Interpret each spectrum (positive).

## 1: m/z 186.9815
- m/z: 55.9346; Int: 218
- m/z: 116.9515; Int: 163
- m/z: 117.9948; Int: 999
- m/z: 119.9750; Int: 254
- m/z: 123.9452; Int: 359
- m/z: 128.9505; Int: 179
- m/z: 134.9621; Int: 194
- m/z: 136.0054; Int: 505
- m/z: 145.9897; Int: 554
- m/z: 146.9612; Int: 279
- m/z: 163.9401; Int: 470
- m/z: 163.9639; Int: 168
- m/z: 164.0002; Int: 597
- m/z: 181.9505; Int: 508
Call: Reads as inorganic or metal-containing ion. Confidence 0.80. RT = 0.2 min

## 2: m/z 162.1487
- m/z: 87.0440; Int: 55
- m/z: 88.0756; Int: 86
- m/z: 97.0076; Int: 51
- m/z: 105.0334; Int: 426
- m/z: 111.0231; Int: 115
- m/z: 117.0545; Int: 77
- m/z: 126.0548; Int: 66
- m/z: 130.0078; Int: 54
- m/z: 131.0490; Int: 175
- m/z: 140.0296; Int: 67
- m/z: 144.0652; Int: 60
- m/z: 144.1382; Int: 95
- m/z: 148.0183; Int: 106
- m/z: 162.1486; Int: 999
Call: Ion formula probably C8H20NO2+. RT = 0.4 min

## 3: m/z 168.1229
- m/z: 89.0596; Int: 999 (C4H9O2+ loss of C2H9NO2)
- m/z: 95.0854; Int: 54
- m/z: 107.0702; Int: 61 (C4H11O3+ loss of C2H7NO)
- m/z: 109.0283; Int: 191
- m/z: 109.0647; Int: 87
- m/z: 121.0840; Int: 67
- m/z: 123.0803; Int: 104
- m/z: 126.0310; Int: 69
- m/z: 130.9817; Int: 63
- m/z: 133.0858; Int: 92 (C6H13O3+ loss of H2O + NH3)
- m/z: 141.0544; Int: 475
- m/z: 144.9973; Int: 186
- m/z: 151.0753; Int: 60
- m/z: 151.0963; Int: 536 (C6H15O4+ loss of NH3)
Call: [M+NH4]+ of C6H14O4; best candidate, uncertain: Triethylene glycol, OCCOCCOCCO. Confidence 0.65. RT = 0.4 min.
Possible structures for C6H14O4 [M+NH4]+ (probability): 65% Triethylene glycol, OCCOCCOCCO | 35% not listed

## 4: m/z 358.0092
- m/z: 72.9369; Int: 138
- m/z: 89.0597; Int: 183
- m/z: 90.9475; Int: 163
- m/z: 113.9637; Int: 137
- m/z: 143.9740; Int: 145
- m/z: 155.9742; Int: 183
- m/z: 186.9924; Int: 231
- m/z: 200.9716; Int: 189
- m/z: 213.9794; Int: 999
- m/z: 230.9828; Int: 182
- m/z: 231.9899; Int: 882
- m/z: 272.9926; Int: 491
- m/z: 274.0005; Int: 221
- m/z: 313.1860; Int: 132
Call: Probably not a sample metabolite as such: iron adduct ion, FeC11H14N2O8+. Confidence 0.85. RT = 0.5 min

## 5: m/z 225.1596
- m/z: 81.0698; Int: 40 (C6H9+)
- m/z: 87.0440; Int: 83 (C4H7O2+)
- m/z: 89.0596; Int: 62
- m/z: 98.0964; Int: 999 (C6H12N+)
- m/z: 99.0439; Int: 40 (C5H7O2+)
- m/z: 99.0996; Int: 35
- m/z: 103.0389; Int: 91
- m/z: 163.0963; Int: 127
- m/z: 165.0544; Int: 34
- m/z: 191.0912; Int: 40
- m/z: 207.1351; Int: 34
- m/z: 208.1325; Int: 45 (C12H18NO2+ loss of NH3)
- m/z: 209.1020; Int: 67
- m/z: 225.1600; Int: 242 (precursor)
Call: C12H21N2O2+; most likely C12H20N2O2 as [M+H]+. No structure assigned. Confidence 0.75. RT = 0.5 min

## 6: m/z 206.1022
- m/z: 76.0757; Int: 756
- m/z: 99.0440; Int: 158 (C5H7O2+)
- m/z: 102.0549; Int: 177
- m/z: 107.0491; Int: 999 (C7H7O+ loss of CH9NO4)
- m/z: 114.0549; Int: 120
- m/z: 135.0440; Int: 427 (C8H7O2+ loss of H9NO3)
- m/z: 142.0498; Int: 273
- m/z: 146.0599; Int: 178
- m/z: 153.0547; Int: 127 (C8H9O3+ loss of 2 H2O + NH3)
- m/z: 160.0605; Int: 150 (C6H10NO4+ loss of C2H6O)
- m/z: 170.1172; Int: 140
- m/z: 171.0651; Int: 277 (C8H11O4+ loss of H2O + NH3)
- m/z: 188.0705; Int: 320
- m/z: 188.1280; Int: 284
Call: Ion formula probably C8H16NO5+. Confidence 0.71. RT = 0.5 min

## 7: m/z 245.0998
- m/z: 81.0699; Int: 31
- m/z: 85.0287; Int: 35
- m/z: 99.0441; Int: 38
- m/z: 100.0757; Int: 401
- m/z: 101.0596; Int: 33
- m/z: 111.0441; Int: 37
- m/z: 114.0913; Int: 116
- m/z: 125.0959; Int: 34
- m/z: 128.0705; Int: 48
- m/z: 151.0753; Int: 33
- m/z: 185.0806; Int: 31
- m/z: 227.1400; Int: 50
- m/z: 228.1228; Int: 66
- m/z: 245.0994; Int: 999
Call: Ion formula probably C9H18NaO6+. This ion alone may not settle the call. RT = 0.7 min

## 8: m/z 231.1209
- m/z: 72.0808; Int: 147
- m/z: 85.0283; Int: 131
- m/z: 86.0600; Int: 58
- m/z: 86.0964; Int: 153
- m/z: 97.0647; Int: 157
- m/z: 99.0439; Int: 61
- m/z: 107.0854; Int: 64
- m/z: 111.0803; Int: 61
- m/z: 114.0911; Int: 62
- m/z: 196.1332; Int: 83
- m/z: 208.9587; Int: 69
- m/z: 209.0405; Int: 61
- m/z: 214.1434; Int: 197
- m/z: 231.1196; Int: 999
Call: Low-mass fragments fit 114.0911 C6H12NO+, 111.0803 C7H11O+, 107.0854 C8H11+, 99.0439 C5H7O2+, 97.0647 C6H9O+, 86.0964 C5H12N+, 86.0600 C4H8NO+, 85.0283 C4H5O2+, 72.0808 C4H10N+. Often a marker: 86.0964 (leucine or isoleucine immonium); isomers are possible. RT = 0.7 min

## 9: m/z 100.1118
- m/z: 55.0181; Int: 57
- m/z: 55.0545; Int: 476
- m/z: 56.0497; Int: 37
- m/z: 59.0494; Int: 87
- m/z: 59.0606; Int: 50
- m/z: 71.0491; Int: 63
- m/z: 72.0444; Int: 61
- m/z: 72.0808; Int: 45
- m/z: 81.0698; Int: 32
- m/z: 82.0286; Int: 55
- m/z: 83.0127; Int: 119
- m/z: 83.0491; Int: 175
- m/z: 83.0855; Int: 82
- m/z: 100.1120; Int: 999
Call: Composition C6H14N+; not identified further. RT = 0.9 min

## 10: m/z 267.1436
- m/z: 73.0283; Int: 326 (C3H5O2+)
- m/z: 81.0699; Int: 214 (C6H9+)
- m/z: 89.0596; Int: 497 (C4H9O2+)
- m/z: 99.0439; Int: 610 (C5H7O2+)
- m/z: 100.1120; Int: 569
- m/z: 103.0389; Int: 510 (C4H7O3+)
- m/z: 117.0543; Int: 222 (C5H9O3+)
- m/z: 133.0858; Int: 228 (C6H13O3+)
- m/z: 145.0496; Int: 280 (C6H9O4+)
- m/z: 216.8904; Int: 213
- m/z: 227.1753; Int: 999
- m/z: 244.8847; Int: 399
- m/z: 246.1484; Int: 594
- m/z: 249.1512; Int: 332
Call: Ion formula probably C11H23O7+. The call may need more than this one scan. Confidence 0.67. RT = 1.0 min.
Possible structures for C11H22O7 [M+H]+ (probability): 12% O=COCCOCCOCCOCCOCCO (in silico) | 88% not listed

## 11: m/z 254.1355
- m/z: 81.0698; Int: 289 (C6H9+)
- m/z: 83.0855; Int: 255 (C6H11+)
- m/z: 87.0439; Int: 525 (C4H7O2+)
- m/z: 89.0597; Int: 462 (C4H9O2+)
- m/z: 95.0852; Int: 264 (C7H11+)
- m/z: 99.0443; Int: 234 (C5H7O2+)
- m/z: 100.1116; Int: 245 (C6H14N+)
- m/z: 103.0390; Int: 308 (C4H7O3+)
- m/z: 109.1012; Int: 238 (C8H13+)
- m/z: 133.0860; Int: 251 (C6H13O3+)
- m/z: 185.0809; Int: 300 (C9H13O4+ loss of C2H8NNa)
- m/z: 209.1386; Int: 240
- m/z: 211.0547; Int: 473
- m/z: 254.1361; Int: 999 (precursor)
Call: Ion formula probably C11H21NNaO4+. This ion alone may not settle the call. Confidence 0.65. RT = 1.1 min

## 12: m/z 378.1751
- m/z: 89.0595; Int: 36
- m/z: 121.0647; Int: 34
- m/z: 137.0596; Int: 114 (C8H9O2+)
- m/z: 165.0540; Int: 37
- m/z: 181.0496; Int: 33
- m/z: 181.0856; Int: 999 (C10H13O3+)
- m/z: 182.0887; Int: 39
- m/z: 199.0964; Int: 695 (C10H15O4+)
- m/z: 200.1004; Int: 42
- m/z: 249.1570; Int: 708
- m/z: 257.0689; Int: 52
- m/z: 299.1056; Int: 206
- m/z: 317.1200; Int: 38
- m/z: 319.1128; Int: 31
Call: Ion formula probably C16H28NO9+. Confidence 0.85. RT = 1.1 min

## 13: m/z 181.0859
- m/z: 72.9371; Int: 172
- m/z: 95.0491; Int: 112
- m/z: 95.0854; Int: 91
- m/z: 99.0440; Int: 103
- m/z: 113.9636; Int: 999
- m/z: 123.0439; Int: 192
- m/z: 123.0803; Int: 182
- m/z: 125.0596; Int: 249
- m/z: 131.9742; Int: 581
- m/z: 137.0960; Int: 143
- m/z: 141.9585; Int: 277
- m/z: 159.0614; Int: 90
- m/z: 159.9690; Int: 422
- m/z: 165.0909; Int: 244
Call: Composition C10H13O3+; not identified further. May be an in-source fragment. Much of the strong signal is not assigned to this ion. RT = 1.2 min

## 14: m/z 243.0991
- m/z: 55.0545; Int: 179 (C4H7+)
- m/z: 57.0701; Int: 322 (C4H9+ (piece *CCCC))
- m/z: 73.0648; Int: 86 (C4H9O+ (piece *OCCCC))
- m/z: 83.0854; Int: 94 (C6H11+)
- m/z: 89.0596; Int: 999 (C4H9O2+)
- m/z: 95.0856; Int: 44 (C7H11+)
- m/z: 98.9841; Int: 240 (H4O4P+)
- m/z: 101.0961; Int: 355 (C6H13O+ (piece *CCOCCCC))
- m/z: 102.0913; Int: 61
- m/z: 123.0804; Int: 53 (C8H11O+)
- m/z: 124.9997; Int: 101 (C2H6O4P+)
- m/z: 145.1223; Int: 199 (C8H17O2+ (piece *CCOCCOCCCC))
- m/z: 187.0365; Int: 139 (C4H12O6P+ (piece *OCCOCCOP(=O)(O)O))
- m/z: 243.0991; Int: 148 (precursor)
Call: Likely 2-(2-butoxyethoxy)ethyl dihydrogen phosphate, CCCCOCCOCCOP(=O)(O)O (C8H19O6P, [M+H]+). Likely class: Organic phosphoric acids and derivatives. Confidence 0.72. RT = 1.6 min.
Possible structures for C8H19O6P [M+H]+ (probability): 72% 2-(2-butoxyethoxy)ethyl dihydrogen phosphate, CCCCOCCOCCOP(=O)(O)O | 28% not listed

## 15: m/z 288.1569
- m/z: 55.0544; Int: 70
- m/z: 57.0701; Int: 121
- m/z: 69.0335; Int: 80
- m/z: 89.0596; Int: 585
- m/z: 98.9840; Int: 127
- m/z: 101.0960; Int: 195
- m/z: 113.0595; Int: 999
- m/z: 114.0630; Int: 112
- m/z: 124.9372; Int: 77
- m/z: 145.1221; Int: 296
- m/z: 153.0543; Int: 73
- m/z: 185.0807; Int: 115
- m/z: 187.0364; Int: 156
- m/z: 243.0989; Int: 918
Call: Mass differences fit C2H7N to 243.0989. Low-mass fragments fit 153.0543 C8H9O3+, 145.1221 C8H17O2+, 113.0595 C6H9O2+, 101.0960 C6H13O+, 89.0596 C4H9O2+, 69.0335 C4H5O+, 57.0701 C4H9+, 55.0544 C4H7+. Often a marker: 89.0596 (polyethylene glycol unit); isomers are possible. RT = 2.0 min

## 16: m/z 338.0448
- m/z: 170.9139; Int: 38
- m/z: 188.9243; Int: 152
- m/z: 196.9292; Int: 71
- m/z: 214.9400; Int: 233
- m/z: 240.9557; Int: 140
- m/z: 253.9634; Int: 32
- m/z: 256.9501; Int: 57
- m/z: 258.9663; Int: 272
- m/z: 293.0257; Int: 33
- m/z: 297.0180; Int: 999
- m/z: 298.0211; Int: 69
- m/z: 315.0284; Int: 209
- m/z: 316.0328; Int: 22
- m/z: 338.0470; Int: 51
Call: Reads as inorganic or metal-containing ion. Confidence 0.80. RT = 2.1 min

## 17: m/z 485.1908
- m/z: 55.0545; Int: 64 (C4H7+)
- m/z: 57.0701; Int: 110 (C4H9+)
- m/z: 73.0647; Int: 70 (C4H9O+)
- m/z: 89.0596; Int: 726 (C4H9O2+)
- m/z: 98.9840; Int: 137 (H4O4P+)
- m/z: 101.0961; Int: 235 (C6H13O+)
- m/z: 140.0683; Int: 95
- m/z: 145.1222; Int: 333 (C8H17O2+)
- m/z: 187.0361; Int: 202 (C4H12O6P+)
- m/z: 243.0990; Int: 999 (C8H20O6P+)
- m/z: 244.1024; Int: 58
- m/z: 281.0458; Int: 32
- m/z: 297.0179; Int: 71
- m/z: 299.0564; Int: 101
Call: [2M+H]+ of C8H19O6P; best candidate, uncertain: 2-(2-butoxyethoxy)ethyl dihydrogen phosphate, CCCCOCCOCCOP(=O)(O)O. Likely class: Organic phosphoric acids and derivatives. This ion alone may not settle the call. Confidence 0.58. RT = 2.1 min

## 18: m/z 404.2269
- m/z: 85.0283; Int: 610 (C4H5O2+)
- m/z: 87.0440; Int: 315 (C4H7O2+)
- m/z: 89.0595; Int: 93 (C4H9O2+)
- m/z: 109.1010; Int: 93 (C8H13+)
- m/z: 113.0596; Int: 46 (C6H9O2+)
- m/z: 123.1166; Int: 999 (C9H15+)
- m/z: 124.1198; Int: 52
- m/z: 133.0857; Int: 58 (C6H13O3+)
- m/z: 147.1166; Int: 150 (C11H15+)
- m/z: 149.0960; Int: 83 (C10H13O+)
- m/z: 189.1271; Int: 246 (C13H17O+)
- m/z: 207.1377; Int: 766 (C13H19O2+)
- m/z: 208.1415; Int: 57
- m/z: 225.1482; Int: 196 (C13H21O3+)
Call: Tentatively CC(=O)C=C(O)C1=C(C)CC(OC2OC(CO)C(O)C(O)C2O)CC1(C)C or a related isomer (C19H30O8, [M+NH4]+). Likely class: Prenol lipids. Confidence 0.51. RT = 2.5 min.
Possible structures for C19H30O8 [M+NH4]+ (probability): 30% CC(=O)C=C(O)C1=C(C)CC(OC2OC(CO)C(O)C(O)C2O)CC1(C)C | 5% CC(=O)C=CC12OC1(C)CC(OC1OC(CO)C(O)C(O)C1O)CC2(C)C | 4% Citroside A, CC(=O)C=C=C1C(C)(C)CC(O)CC1(C)OC1OC(CO)C(O)C(O)C1O | 61% not listed

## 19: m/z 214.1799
- m/z: 71.0492; Int: 59 (C4H7O+)
- m/z: 81.0698; Int: 106 (C6H9+)
- m/z: 95.0855; Int: 138 (C7H11+)
- m/z: 99.0438; Int: 53 (C5H7O2+)
- m/z: 109.0648; Int: 55 (C7H9O+)
- m/z: 127.1115; Int: 67 (C8H15O+ loss of C4H9NO)
- m/z: 131.9296; Int: 66
- m/z: 137.0961; Int: 57 (C9H13O+ loss of C3H11NO)
- m/z: 149.9402; Int: 248
- m/z: 151.1114; Int: 70 (C10H15O+ loss of C2H9NO)
- m/z: 155.1064; Int: 137 (C9H15O2+ loss of C3H9N)
- m/z: 179.1063; Int: 75
- m/z: 197.1168; Int: 89
- m/z: 214.1799; Int: 999 (precursor)
Call: Ion formula probably C12H24NO2+. Confidence 0.69. RT = 2.5 min.
Possible structures for C12H20O2 [M+NH4]+ (probability): 7% 6-Dodecen-4-olide, CCCCCC=CCC1CCC(=O)O1 | 3% Dodec-2-en-1,5-olide, CCCCCCCC1CC=CC(=O)O1 | 90% not listed

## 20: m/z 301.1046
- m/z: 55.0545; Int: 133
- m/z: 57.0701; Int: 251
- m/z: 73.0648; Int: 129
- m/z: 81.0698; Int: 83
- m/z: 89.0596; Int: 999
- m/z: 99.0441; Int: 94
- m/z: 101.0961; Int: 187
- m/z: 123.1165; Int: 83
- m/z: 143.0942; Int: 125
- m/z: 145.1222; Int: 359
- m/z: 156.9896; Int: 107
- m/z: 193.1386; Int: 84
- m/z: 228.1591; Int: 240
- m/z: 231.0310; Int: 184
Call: Low-mass fragments fit 145.1222 C8H17O2+, 123.1165 C9H15+, 101.0961 C6H13O+, 99.0441 C5H7O2+, 89.0596 C4H9O2+, 81.0698 C6H9+, 73.0648 C4H9O+, 57.0701 C4H9+, 55.0545 C4H7+. Often a marker: 89.0596 (polyethylene glycol unit); isomers are possible. Ranked ion formulas (unconfirmed): C10H22O8P+ 0.21. RT = 2.5 min

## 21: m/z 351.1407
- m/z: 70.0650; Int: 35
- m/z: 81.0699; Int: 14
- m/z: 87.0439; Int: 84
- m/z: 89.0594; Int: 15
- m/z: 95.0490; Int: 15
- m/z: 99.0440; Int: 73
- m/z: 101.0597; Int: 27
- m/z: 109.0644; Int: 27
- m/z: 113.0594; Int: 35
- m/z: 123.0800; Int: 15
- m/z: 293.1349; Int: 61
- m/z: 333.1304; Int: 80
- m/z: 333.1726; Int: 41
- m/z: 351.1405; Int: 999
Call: Mass differences fit H2O to 333.1304. Low-mass fragments fit 123.0800 C8H11O+, 113.0594 C6H9O2+, 109.0644 C7H9O+, 101.0597 C5H9O2+, 99.0440 C5H7O2+, 95.0490 C6H7O+, 89.0594 C4H9O2+, 87.0439 C4H7O2+, 81.0699 C6H9+, 70.0650 C4H8N+. Often a marker: 89.0594 (polyethylene glycol unit), 70.0650 (proline immonium); isomers are possible. RT = 2.7 min

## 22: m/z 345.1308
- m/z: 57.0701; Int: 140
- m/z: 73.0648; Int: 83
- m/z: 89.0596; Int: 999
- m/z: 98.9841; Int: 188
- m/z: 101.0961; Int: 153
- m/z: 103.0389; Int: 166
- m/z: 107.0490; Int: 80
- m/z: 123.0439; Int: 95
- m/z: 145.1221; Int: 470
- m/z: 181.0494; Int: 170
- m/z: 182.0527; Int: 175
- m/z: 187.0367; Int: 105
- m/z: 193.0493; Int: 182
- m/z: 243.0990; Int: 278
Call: Low-mass fragments fit 145.1221 C8H17O2+, 123.0439 C7H7O2+, 107.0490 C7H7O+, 103.0389 C4H7O3+, 101.0961 C6H13O+, 89.0596 C4H9O2+, 73.0648 C4H9O+, 57.0701 C4H9+. Often a marker: 89.0596 (polyethylene glycol unit); isomers are possible. Ranked ion formulas (unconfirmed): C12H26O9P+ 0.29; C17H22NaO6+ 0.09. RT = 2.8 min

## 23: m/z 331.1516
- m/z: 55.0546; Int: 74 (C4H7+)
- m/z: 57.0701; Int: 161 (C4H9+)
- m/z: 73.0648; Int: 74 (C4H9O+)
- m/z: 89.0596; Int: 999 (C4H9O2+)
- m/z: 98.9841; Int: 134 (H4O4P+)
- m/z: 101.0960; Int: 137 (C6H13O+)
- m/z: 137.0596; Int: 102 (C8H9O2+)
- m/z: 145.1222; Int: 537 (C8H17O2+)
- m/z: 149.0596; Int: 349 (C9H9O2+)
- m/z: 151.0390; Int: 82 (C8H7O3+)
- m/z: 163.0752; Int: 174 (C10H11O2+)
- m/z: 187.0366; Int: 139 (C4H12O6P+)
- m/z: 200.1029; Int: 82
- m/z: 243.0994; Int: 101 (C8H20O6P+ loss of C4H8O2)
Call: C12H28O8P+; most likely C12H27O8P as [M+H]+. No structure assigned. Confidence 0.90. RT = 2.9 min.
Possible structures for C12H27O8P [M+H]+ (probability): 21% CCCCOCCOCCOP(=O)(O)OCCOCCO (in silico) | 79% not listed

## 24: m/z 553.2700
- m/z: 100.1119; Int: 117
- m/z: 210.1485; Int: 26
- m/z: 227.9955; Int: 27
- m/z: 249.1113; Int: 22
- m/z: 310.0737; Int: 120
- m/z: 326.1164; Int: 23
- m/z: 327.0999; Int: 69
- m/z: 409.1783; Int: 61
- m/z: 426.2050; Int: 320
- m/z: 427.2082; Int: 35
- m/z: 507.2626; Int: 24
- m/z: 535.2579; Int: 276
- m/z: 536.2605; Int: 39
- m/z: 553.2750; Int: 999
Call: Low-mass fragments fit 100.1119 C6H14N+. RT = 3.2 min

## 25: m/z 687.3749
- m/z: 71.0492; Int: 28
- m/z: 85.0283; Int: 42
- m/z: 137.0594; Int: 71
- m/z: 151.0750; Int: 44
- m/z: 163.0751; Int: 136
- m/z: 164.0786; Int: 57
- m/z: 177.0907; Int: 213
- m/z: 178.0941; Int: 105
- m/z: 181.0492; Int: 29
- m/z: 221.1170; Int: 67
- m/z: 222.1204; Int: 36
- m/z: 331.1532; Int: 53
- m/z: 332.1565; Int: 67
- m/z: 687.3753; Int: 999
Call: Low-mass fragments fit 85.0283 C4H5O2+, 71.0492 C4H7O+. RT = 3.3 min

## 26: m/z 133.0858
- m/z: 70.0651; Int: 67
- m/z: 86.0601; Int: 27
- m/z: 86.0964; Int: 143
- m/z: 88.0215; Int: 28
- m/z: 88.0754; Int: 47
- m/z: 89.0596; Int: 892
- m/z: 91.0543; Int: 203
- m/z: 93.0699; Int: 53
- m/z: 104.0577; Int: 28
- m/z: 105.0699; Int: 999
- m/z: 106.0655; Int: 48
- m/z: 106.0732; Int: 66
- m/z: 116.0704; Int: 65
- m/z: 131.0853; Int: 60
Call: Low-mass fragments fit 89.0596 C4H9O2+, 70.0651 C4H8N+. Often a marker: 89.0596 (polyethylene glycol unit); isomers are possible. RT = 3.5 min

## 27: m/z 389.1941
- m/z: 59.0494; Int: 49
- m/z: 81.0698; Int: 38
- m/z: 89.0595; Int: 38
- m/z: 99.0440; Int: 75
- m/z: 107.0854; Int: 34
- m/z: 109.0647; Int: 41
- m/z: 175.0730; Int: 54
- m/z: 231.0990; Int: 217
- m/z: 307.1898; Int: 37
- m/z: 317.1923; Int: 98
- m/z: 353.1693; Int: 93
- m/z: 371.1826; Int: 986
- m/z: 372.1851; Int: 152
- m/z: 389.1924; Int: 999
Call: Mass differences fit H2O to 371.1826. Low-mass fragments fit 99.0440 C5H7O2+. RT = 3.8 min

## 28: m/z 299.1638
- m/z: 55.0545; Int: 75 (C4H7+)
- m/z: 57.0701; Int: 121 (C4H9+)
- m/z: 73.0648; Int: 62 (C4H9O+)
- m/z: 89.0596; Int: 611
- m/z: 98.9841; Int: 116
- m/z: 99.0440; Int: 61 (C5H7O2+)
- m/z: 101.0961; Int: 131 (C6H13O+)
- m/z: 107.0490; Int: 999 (C7H7O+)
- m/z: 133.0647; Int: 73 (C9H9O+)
- m/z: 145.1221; Int: 186 (C8H17O2+)
- m/z: 187.0365; Int: 63
- m/z: 187.1116; Int: 88 (C13H15O+)
- m/z: 243.0989; Int: 122
- m/z: 299.1631; Int: 74 (precursor)
Call: C19H23O3+; most likely C19H22O3 as [M+H]+. No structure assigned. A better scan would help confirm this. Confidence 0.78. RT = 3.9 min.
Possible structures for C19H22O3 [M+H]+ (probability): 7% acerogenin A, Oc1ccc2cc1Oc1ccc(cc1)CCC(O)CCCC2 | 5% Acerogenin B, Oc1ccc2cc1Oc1ccc(cc1)CCCCC(O)CC2 | 88% not listed

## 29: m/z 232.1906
- m/z: 57.0701; Int: 77 (C4H9+ (piece *CCCC))
- m/z: 70.0651; Int: 68 (C4H8N+)
- m/z: 88.0756; Int: 594 (C4H10NO+)
- m/z: 106.0861; Int: 999 (C4H12NO2+ (piece *N(CCO)CCO))
- m/z: 127.1116; Int: 30
- m/z: 171.1377; Int: 295 (C10H19O2+ loss of C2H7NO)
- m/z: 214.1798; Int: 39
- m/z: 232.1904; Int: 178 (precursor)
Call: Likely N,N-bis(2-hydroxyethyl)octanamide, CCCCCCCC(=O)N(CCO)CCO (C12H25NO3, [M+H]+). Likely class: Fatty Acyls. Confidence 0.78. RT = 4.1 min.
Possible structures for C12H25NO3 [M+H]+ (probability): 78% N,N-bis(2-hydroxyethyl)octanamide, CCCCCCCC(=O)N(CCO)CCO | 22% not listed

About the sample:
Source given for the study: built environment
Instrument: Q Exactive
Sample metadata: method: C18 positive ESI Q Exactive Plus; extract: 50% ethanol; surface location: floor_addIfOfficeOrLab; setting: office building; material: vinyl surface swab
Data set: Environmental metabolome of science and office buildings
